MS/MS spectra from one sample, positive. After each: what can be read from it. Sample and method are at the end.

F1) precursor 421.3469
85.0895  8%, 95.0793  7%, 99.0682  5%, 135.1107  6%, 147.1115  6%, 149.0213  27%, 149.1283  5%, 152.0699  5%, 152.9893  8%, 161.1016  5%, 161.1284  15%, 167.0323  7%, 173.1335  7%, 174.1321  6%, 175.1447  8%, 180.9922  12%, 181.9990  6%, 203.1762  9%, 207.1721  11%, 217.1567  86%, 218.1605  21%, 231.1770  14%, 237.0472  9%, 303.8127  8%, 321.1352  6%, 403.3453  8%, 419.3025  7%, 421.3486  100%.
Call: Tentative composition C30H45O+. tR 6.2 min.

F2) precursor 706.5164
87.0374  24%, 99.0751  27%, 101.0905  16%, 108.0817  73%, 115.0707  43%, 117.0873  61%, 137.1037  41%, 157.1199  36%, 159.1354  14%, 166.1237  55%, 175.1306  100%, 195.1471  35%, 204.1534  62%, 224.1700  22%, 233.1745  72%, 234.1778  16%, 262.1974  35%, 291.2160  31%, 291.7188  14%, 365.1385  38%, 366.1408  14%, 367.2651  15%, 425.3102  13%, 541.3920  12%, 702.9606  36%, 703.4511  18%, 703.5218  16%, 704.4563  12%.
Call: Tentative composition C41H73NO6P+. Another ion of the same compound would help confirm this. tR 6.0 min.

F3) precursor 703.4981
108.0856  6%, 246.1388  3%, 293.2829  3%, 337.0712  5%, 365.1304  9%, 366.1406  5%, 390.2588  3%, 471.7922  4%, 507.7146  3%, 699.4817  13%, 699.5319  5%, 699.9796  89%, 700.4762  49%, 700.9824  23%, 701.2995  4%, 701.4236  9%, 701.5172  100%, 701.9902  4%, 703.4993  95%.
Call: Ion formula C36H72NaO11+; adduct and structure open. Another ion of the same compound would help confirm this. Some main peaks are unassigned, so the spectrum may be mixed. tR 5.8 min.

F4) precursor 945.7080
115.0840  5%, 115.1077  68%, 117.0876  18%, 159.1316  4%, 173.1515  100% = C10H21O2+, 174.1526  4%, 175.1321  7% = C9H19O3+, 231.1944  38% = C13H27O3+, 232.1985  9%, 233.1734  9% = C12H25O4+, 249.2040  4% = C13H29O4+, 289.2347  9% = C16H33O4+, 291.2169  9% = C15H31O5+, 347.2823  7%, 367.2645  4%, 405.3296  4%, 459.3189  9% = C32H43O2+, 505.3488  11%, 506.3585  4%, 507.3643  5%, 509.3794  4%, 511.3453  4%, 511.4034  4%, 521.3941  4%, 941.6995  4%, 942.6221  6%, 943.6190  10%, 943.6812  10%.
Call: Tentative composition C49H101O16+. tR 5.7 min.
Candidates for C49H100O16 [M+H]+, with the chance of each: CCCCOC(C)COC(C)COC(C)COC(C)COC(C)COC(C)COC(C)COC(C)COC(C)COC(C)COC(C)COC(C)COC(C)COC(C)COC(C)CO (0.11) | CCCCOCC(C)OCC(C)OCC(C)OCC(C)OCC(C)OCC(C)OCC(C)OCC(C)OCC(C)OCC(C)OCC(C)OCC(C)OCC(C)OCC(C)OCC(C)O (in silico) (0.07) | CC(C)COC(C)COC(C)COC(C)COC(C)COC(C)COC(C)COC(C)COC(C)COC(C)COC(C)COC(C)COC(C)COC(C)COC(C)COC(C)CO (0.06) | not listed (0.76)

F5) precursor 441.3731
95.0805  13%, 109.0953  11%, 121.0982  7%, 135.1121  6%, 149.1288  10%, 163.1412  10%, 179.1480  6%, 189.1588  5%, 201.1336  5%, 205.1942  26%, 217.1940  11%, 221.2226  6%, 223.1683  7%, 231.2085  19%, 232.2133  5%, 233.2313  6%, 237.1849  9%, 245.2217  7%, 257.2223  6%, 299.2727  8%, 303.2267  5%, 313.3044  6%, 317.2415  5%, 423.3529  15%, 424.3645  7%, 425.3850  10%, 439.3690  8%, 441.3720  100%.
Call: Tentative composition C30H49O2+. tR 6.1 min.

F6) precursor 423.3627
95.0813  6%, 107.0818  9%, 121.0956  11%, 133.0980  6%, 135.1137  7%, 137.1302  9% = C10H17+, 149.1307  5% = C11H17+, 161.1306  7% = C12H17+, 175.1465  6% = C13H19+, 177.1625  6% = C13H21+, 189.1627  9% = C14H21+, 191.1785  8% = C14H23+, 193.1570  7% = C13H21O+, 201.1613  8% = C15H21+, 203.1759  9%, 205.1566  10% = C14H21O+, 205.1935  10% = C15H25+, 217.1930  18% = C16H25+, 219.1740  24% = C15H23O+, 220.1758  6%, 231.2076  9% = C17H27+, 259.2005  5%, 285.2257  7%, 327.2677  68% = C23H35O+ loss of C7H12, 328.2725  13%, 339.2716  19%, 340.2730  6%, 423.3636  100% = precursor.
Call: Likely formula C30H46O ([M+H]+, ion C30H47O+). tR 6.0 min.

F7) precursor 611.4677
205.1943  6% = C15H25+, 423.3622  100% = C30H47O+, 424.3668  35%, 425.3771  12% = C30H49O+.
Call: Likely formula C39H62O5 ([M+H]+, ion C39H63O5+). Class: Prenol lipids. tR 6.2 min.

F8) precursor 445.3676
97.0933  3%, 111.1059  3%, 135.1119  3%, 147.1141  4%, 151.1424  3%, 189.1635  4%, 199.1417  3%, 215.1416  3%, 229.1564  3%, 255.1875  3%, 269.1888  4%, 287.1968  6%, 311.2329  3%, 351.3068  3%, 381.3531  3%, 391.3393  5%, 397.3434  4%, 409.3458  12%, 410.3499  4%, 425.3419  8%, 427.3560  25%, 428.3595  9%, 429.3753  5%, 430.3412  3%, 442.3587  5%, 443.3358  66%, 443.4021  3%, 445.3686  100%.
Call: Tentative composition C29H49O3+. tR 5.7 min.

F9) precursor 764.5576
87.0394  25%, 99.0777  16%, 101.0918  27%, 108.0817  60% = C7H10N+, 115.0720  35%, 117.0868  82%, 137.1031  47%, 157.1208  33% = C9H17O2+, 159.1391  11%, 166.1263  23%, 173.1151  12% = C9H17O3+, 175.1304  100% = C9H19O3+, 176.1350  11%, 195.1483  14%, 204.1545  50%, 224.1714  10%, 233.1737  82% = C12H25O4+, 262.1920  24%, 291.2162  58% = C15H31O5+, 291.7166  12%, 309.2323  13%, 320.2402  15% = C16H34NO5+, 338.1076  11%, 349.2613  25%, 367.2678  20% = C18H39O7+, 407.2975  10% = C21H43O7+, 425.3158  17%, 483.3531  12% = C24H51O9+.
Call: Probably HexCer 36:2;O3, C42H79NO9, as [M+Na]+. Another ion of the same compound would help confirm this. tR 6.2 min.

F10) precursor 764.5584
99.0758  20%, 101.0898  23%, 108.0814  36% = C7H10N+, 115.0726  17%, 117.0872  66%, 118.0927  9%, 137.1032  64%, 157.1194  24%, 158.1235  9%, 166.1260  37%, 173.1153  12% = C9H17O3+, 175.1307  96% = C9H19O3+, 176.1362  9%, 204.1510  39%, 215.1658  9%, 224.1699  12%, 233.1734  100% = C12H25O4+, 251.1869  11%, 262.1949  30%, 291.2130  30% = C15H31O5+, 337.1023  11%, 349.2535  16%, 367.2593  10%, 425.3104  16% = C21H45O8+, 465.3675  10%, 483.3395  10%, 761.5117  9%, 762.5493  12%.
Call: Tentatively the lipid HexCer 36:2;O3 (C42H79NO9, [M+Na]+). Another ion of the same compound would help confirm this. tR 6.2 min.

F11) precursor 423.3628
95.0799  8%, 109.0990  14% = C8H13+, 121.0992  24% = C9H13+, 133.0980  9%, 135.1159  10% = C10H15+, 137.1302  8% = C10H17+, 147.1095  9%, 161.1296  10%, 177.1216  8%, 180.9883  13%, 189.1610  17% = C14H21+, 193.1568  14% = C13H21O+, 201.1636  10% = C15H21+, 203.1778  15% = C15H23+, 205.1941  21% = C15H25+, 217.1919  27% = C16H25+, 219.1742  31% = C15H23O+, 231.1776  8%, 231.2088  9% = C17H27+, 241.1950  9% = C18H25+, 271.2419  16% = C20H31+, 313.2478  9% = C22H33O+, 327.2690  83% = C23H35O+ loss of C7H12, 328.2682  9%, 339.2671  26% = C24H35O+ loss of C6H12, 421.2311  9%, 421.3551  16%, 423.3600  100%.
Call: Likely formula C30H46O ([M+H]+, ion C30H47O+). tR 6.0 min.

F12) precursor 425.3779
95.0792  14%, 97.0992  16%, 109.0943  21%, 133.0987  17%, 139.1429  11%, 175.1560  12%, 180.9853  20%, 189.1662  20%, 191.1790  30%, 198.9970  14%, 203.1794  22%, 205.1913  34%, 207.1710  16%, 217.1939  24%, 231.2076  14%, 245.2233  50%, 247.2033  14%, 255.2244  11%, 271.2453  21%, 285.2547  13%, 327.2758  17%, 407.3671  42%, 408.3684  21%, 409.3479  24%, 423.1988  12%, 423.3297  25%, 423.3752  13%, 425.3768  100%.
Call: Ion formula C30H49O+; adduct and structure open. tR 5.9 min.

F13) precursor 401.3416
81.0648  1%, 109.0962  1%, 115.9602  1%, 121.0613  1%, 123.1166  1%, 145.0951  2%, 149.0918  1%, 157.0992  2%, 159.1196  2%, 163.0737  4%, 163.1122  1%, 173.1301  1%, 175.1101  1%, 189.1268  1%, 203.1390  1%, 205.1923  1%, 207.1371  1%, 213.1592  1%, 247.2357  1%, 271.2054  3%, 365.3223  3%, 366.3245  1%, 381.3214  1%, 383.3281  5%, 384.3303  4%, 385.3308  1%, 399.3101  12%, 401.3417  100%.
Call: Tentative composition C27H45O2+. tR 5.8 min.

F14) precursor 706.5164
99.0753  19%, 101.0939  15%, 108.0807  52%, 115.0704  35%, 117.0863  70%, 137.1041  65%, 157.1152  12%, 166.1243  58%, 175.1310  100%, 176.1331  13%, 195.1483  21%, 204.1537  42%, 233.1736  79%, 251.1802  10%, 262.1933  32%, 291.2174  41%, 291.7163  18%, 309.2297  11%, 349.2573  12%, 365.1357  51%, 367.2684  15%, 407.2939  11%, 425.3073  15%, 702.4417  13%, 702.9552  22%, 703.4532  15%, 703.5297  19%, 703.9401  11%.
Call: Tentative composition C41H73NO6P+. Another ion of the same compound would help confirm this. tR 5.9 min.

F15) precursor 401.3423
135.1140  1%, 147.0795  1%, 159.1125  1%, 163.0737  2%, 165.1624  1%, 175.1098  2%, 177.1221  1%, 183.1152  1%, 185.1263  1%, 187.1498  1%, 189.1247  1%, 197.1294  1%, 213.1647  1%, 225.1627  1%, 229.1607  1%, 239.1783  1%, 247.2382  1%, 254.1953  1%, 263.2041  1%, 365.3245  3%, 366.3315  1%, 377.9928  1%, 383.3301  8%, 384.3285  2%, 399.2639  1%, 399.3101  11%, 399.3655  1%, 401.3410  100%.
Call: Likely formula C27H44O2 ([M+H]+, ion C27H45O2+). tR 5.8 min.

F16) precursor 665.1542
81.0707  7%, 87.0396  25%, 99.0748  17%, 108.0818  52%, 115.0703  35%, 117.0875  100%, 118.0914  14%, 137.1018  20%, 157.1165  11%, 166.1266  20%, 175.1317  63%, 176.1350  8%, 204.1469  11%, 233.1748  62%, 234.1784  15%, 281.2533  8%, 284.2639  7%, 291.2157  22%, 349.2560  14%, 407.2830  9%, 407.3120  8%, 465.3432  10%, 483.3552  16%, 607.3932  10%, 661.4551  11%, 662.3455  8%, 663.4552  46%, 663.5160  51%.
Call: Fragments with one fitting formula: 108.0818 C7H10N+, 81.0707 C6H9+. No confident formula. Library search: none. tR 6.2 min.

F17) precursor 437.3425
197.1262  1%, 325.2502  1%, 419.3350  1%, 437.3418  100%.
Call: Tentative composition C30H45O2+. A better scan would help confirm this. tR 5.7 min.

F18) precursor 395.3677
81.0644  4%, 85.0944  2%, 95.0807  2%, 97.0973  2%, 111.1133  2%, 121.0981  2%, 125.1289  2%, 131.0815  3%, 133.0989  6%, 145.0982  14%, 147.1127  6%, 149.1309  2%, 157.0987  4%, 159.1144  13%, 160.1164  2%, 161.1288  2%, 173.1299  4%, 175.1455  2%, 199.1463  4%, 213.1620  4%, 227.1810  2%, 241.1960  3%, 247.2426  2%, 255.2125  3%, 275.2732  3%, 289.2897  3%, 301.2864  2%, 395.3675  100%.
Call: Tentative composition C29H47+. tR 6.0 min.

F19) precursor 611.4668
423.3619  100% = C30H47O+, 424.3645  33%, 425.3735  7% = C30H49O+.
Call: Likely formula C39H62O5 ([M+H]+, ion C39H63O5+). Class: Prenol lipids. tR 6.2 min.

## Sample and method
Source: Homo sapiens
Acquired on: maXis
Material: skin
Clinical group: healthy
Study: DrugMetabolism
